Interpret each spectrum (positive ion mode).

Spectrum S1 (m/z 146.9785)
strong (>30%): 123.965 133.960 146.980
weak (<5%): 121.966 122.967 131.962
Reads as inorganic or metal-containing ion. Confidence 0.80. It comes off at 588 s.

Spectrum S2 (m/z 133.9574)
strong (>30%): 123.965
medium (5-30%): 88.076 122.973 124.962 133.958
Reads as inorganic or metal-containing ion. Confidence 0.80. It comes off at 591 s.

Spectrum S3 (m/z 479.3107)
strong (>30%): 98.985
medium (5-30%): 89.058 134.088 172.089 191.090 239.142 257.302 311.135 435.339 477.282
Best ion formula, uncertain: C24H48O7P+. This scan alone may not settle the call. Confidence 0.70. It comes off at 591 s.
Peaks:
m/z 172.089 C12H12O+•
m/z 98.985 H4O4P+

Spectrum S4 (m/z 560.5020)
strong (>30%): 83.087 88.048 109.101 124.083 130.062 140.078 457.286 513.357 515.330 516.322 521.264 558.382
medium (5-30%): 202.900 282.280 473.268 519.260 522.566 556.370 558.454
The ion is C36H66NO3+. This scan alone may not settle the call. It comes off at 595 s.

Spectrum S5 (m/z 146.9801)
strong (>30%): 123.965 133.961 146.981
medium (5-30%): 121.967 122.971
Reads as inorganic or metal-containing ion. Confidence 0.80. It comes off at 597 s.

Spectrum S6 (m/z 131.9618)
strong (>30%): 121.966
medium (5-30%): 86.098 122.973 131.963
Reads as inorganic or metal-containing ion. Confidence 0.80. It comes off at 597 s.

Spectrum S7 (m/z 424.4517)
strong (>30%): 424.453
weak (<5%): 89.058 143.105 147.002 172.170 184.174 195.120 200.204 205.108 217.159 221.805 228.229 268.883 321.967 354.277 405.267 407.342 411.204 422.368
Best ion formula, uncertain: C28H58NO+. This scan alone may not settle the call. It comes off at 599 s.

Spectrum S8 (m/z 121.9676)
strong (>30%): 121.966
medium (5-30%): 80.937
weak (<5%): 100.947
Reads as inorganic or metal-containing ion. This scan alone may not settle the call. Confidence 0.73. It comes off at 604 s.

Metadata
Organism: Homo sapiens
MS platform: maXis impact HD
Sample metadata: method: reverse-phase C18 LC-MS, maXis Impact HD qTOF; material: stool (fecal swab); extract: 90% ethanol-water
Project: American Gut Phase 1 - Metabolomics
